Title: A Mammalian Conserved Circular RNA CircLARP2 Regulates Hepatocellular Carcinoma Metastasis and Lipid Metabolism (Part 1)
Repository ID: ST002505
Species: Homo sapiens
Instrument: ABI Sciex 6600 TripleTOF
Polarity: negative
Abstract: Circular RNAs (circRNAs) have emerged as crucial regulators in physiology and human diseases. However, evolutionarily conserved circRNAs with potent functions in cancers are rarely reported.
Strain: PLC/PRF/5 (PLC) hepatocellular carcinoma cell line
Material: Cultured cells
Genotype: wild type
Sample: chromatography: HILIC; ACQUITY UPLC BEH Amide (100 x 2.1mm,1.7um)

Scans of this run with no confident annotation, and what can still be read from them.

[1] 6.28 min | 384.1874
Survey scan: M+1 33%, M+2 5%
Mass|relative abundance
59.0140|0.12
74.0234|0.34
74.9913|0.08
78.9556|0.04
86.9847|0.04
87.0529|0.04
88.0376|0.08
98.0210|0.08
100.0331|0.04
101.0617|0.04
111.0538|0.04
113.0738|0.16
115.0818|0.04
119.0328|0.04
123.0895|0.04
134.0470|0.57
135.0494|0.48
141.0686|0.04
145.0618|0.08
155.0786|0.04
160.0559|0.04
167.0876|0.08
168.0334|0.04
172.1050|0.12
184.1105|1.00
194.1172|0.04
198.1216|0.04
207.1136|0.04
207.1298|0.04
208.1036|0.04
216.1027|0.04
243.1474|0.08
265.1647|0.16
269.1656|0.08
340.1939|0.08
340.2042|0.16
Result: Low-mass fragments fit 74.0234 C2H4NO2-, 59.0140 C2H3O2-. Possible markers: 74.0234 (glycinate).

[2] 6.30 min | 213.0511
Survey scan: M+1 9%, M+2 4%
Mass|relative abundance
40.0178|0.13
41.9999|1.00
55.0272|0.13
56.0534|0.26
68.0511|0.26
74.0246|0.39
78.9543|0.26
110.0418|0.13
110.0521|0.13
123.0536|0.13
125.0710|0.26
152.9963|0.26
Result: Tentative composition C8H9N2O5-.

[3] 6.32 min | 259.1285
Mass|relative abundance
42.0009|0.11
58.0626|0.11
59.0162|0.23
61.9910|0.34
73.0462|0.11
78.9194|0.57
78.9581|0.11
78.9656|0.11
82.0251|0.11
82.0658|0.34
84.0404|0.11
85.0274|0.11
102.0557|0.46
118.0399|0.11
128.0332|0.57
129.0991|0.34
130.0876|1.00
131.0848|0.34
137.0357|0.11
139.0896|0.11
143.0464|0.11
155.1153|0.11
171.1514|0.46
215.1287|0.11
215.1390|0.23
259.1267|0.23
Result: Tentative composition C11H19N2O5-. Much of the strong signal is not assigned to this ion.

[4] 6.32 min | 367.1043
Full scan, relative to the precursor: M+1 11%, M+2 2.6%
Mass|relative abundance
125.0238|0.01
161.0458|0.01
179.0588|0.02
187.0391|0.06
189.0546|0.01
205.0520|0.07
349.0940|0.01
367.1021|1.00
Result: The ion is C17H19O9-. A better scan would help confirm this. Confidence 0.92.
Annotated peaks: m/z 125.0238 C6H5O3-; m/z 161.0458 C6H9O5-; m/z 187.0391 C11H7O3-; m/z 189.0546 C11H9O3-; m/z 205.0520 C11H9O4-; m/z 349.0940 C17H17O8-; m/z 367.1021 C17H19O9- (precursor)

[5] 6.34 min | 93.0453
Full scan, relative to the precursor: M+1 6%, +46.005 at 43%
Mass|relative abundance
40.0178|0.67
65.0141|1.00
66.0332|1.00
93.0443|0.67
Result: The ion is C5H5N2-. A better scan would help confirm this.

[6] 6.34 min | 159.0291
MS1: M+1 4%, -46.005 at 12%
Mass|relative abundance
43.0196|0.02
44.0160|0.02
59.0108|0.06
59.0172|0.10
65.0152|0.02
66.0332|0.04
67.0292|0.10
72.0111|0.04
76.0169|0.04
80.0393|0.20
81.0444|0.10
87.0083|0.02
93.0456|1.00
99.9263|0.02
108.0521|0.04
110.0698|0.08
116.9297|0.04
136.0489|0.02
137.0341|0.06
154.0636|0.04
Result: Tentative composition C6H7O5-. A better scan would help confirm this. Much of the strong signal is not assigned to this ion.

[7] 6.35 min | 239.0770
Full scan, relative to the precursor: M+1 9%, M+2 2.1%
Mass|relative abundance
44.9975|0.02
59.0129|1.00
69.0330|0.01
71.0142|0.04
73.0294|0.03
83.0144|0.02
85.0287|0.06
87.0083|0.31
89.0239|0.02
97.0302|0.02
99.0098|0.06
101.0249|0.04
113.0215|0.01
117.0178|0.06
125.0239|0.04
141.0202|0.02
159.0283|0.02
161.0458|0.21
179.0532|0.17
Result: Likely myo-Inositol, OC1C(O)C(O)C(O)C(O)C1O or a close isomer (C6H12O6, [M+CH3COO]-). Confidence 0.71.
Annotated peaks: m/z 59.0129 C2H3O2-; m/z 71.0142 C3H3O2-; m/z 85.0287 C4H5O2-; m/z 87.0083 C3H3O3-; m/z 99.0098 C4H3O3-; m/z 125.0239 C6H5O3-; m/z 161.0458 C6H9O5-
Possible structures for C6H12O6 [M+CH3COO]- (probability): myo-Inositol, OC1C(O)C(O)C(O)C(O)C1O: 0.71; none of these: 0.29

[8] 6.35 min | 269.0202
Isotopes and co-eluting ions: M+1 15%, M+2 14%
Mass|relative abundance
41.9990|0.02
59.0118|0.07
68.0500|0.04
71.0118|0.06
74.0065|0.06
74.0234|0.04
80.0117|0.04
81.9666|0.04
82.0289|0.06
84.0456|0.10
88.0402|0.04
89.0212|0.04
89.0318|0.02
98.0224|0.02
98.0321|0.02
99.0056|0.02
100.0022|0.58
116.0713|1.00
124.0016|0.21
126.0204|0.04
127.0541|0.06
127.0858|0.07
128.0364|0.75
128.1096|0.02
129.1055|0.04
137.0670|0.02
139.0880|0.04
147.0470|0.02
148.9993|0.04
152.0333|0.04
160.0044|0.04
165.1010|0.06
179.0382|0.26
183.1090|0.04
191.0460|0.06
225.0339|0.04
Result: Likely formula C8H12N2O5S ([M+Na-2H]-, ion C8H10N2NaO5S-). Another ion of the same compound would help confirm this. Confidence 0.87.
Annotated peaks: m/z 71.0118 CH4NaO2-; m/z 74.0065 C2H4NS-; m/z 82.0289 C4H4NO-; m/z 84.0456 C4H6NO-; m/z 100.0022 CH3NNaO3-; m/z 116.0713 C5H10NO2-; m/z 124.0016 C3H3NNaO3-; m/z 128.0364 C5H6NO3-

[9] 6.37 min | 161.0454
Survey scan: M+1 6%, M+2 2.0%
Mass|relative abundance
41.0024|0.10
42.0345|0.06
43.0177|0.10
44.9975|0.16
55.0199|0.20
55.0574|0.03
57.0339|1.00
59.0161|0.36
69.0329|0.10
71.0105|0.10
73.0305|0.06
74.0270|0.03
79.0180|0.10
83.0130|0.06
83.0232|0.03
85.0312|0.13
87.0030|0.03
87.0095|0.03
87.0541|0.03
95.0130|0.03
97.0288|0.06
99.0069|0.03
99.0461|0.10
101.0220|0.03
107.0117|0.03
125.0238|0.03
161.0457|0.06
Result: Likely formula C6H10O5 ([M-H]-, ion C6H9O5-). Confidence 0.85.
Annotated peaks: m/z 41.0024 C2HO-; m/z 43.0177 C2H3O-; m/z 44.9975 CHO2-; m/z 55.0199 C3H3O-; m/z 57.0339 C3H5O-; m/z 73.0305 C3H5O2-; m/z 79.0180 C5H3O-; m/z 83.0130 C4H3O2-; m/z 97.0288 C5H5O2-; m/z 99.0461 C5H7O2-; m/z 161.0457 C6H9O5- (precursor)
Possible structures for C6H10O5 [M-H]- (probability): 5,6-dihydroxy-2-oxohexanoic acid, O=C(O)C(=O)CCC(O)CO: 0.07; 1,6-anhydro-b-glucose, OC1C2COC(O2)C(O)C1O: 0.04; 3-hydroxy-5-(hydroxymethyl)oxolane-3-carboxylic acid, O=C(O)C1(O)COC(CO)C1: 0.03; none of these: 0.86

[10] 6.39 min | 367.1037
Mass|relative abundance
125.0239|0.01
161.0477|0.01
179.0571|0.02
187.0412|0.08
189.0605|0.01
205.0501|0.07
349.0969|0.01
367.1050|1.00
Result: Neutral losses: C6H10O5 to 205.0501, C6H12O6 to 187.0412.

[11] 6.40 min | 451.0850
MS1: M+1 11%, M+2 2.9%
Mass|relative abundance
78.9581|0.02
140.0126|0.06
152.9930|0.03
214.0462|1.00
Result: Tentative composition C10H26N2NaO12P2-. Another ion of the same compound would help confirm this. Confidence 0.74.

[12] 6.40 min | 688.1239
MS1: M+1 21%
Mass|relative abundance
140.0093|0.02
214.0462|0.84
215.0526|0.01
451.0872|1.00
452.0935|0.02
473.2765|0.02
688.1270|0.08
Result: Formula candidates: C22H31N3O20P- 0.18.

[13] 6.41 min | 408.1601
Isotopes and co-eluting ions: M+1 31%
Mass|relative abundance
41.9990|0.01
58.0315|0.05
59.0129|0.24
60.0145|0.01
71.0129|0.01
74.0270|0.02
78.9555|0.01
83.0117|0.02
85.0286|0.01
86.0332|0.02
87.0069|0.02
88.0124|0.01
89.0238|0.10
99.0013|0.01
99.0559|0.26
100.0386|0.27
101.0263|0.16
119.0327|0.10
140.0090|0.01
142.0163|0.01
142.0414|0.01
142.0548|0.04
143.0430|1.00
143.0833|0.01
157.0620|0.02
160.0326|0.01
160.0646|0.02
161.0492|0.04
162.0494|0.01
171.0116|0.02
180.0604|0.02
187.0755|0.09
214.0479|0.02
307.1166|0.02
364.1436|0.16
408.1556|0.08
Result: Low-mass fragments fit 99.0559 C4H7N2O-, 89.0238 C3H5O3-, 59.0129 C2H3O2-.

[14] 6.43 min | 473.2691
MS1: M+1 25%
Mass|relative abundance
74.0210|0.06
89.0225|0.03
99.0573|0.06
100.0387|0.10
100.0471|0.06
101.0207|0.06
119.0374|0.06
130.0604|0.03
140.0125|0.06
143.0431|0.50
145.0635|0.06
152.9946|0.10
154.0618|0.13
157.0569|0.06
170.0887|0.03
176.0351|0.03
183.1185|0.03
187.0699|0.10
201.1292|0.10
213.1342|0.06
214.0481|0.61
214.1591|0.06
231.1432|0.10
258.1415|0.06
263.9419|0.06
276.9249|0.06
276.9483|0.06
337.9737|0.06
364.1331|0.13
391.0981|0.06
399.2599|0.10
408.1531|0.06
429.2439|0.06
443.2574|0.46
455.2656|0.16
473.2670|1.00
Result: Neutral losses: CH2O to 443.2574. Low-mass fragments fit 99.0573 C4H7N2O-.

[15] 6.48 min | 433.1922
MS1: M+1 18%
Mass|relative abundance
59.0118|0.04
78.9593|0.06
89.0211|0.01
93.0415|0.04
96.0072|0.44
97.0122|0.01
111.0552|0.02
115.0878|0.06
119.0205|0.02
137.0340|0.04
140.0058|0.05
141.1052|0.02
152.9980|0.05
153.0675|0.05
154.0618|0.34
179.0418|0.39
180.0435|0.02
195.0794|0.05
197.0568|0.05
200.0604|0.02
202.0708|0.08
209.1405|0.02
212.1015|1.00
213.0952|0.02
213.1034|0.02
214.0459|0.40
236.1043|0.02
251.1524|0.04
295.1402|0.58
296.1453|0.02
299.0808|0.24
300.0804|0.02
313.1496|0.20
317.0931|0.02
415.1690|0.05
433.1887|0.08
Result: Tentative composition C17H29N4O9-. Confidence 0.61.
Annotated peaks: m/z 115.0878 C5H11N2O-; m/z 153.0675 C7H9N2O2-; m/z 154.0618 C6H8N3O2-; m/z 197.0568 C8H9N2O4-; m/z 202.0708 C8H12NO5-; m/z 214.0459 C7H8N3O5-; m/z 433.1887 C17H29N4O9- (precursor)
Possible structures for C17H30N4O9 [M-H]- (probability): CC(=O)NC1C(NC(=O)CC(NC(=O)C(N)C(C)C)C(=O)O)OC(CO)C(O)C1O (in silico): 0.16; none of these: 0.84

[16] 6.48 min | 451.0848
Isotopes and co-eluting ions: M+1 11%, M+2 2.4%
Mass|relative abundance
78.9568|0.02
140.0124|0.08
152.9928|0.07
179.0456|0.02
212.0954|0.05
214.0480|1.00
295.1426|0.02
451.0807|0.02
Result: Tentative composition C10H26N2NaO12P2-. Another ion of the same compound would help confirm this. Confidence 0.63.
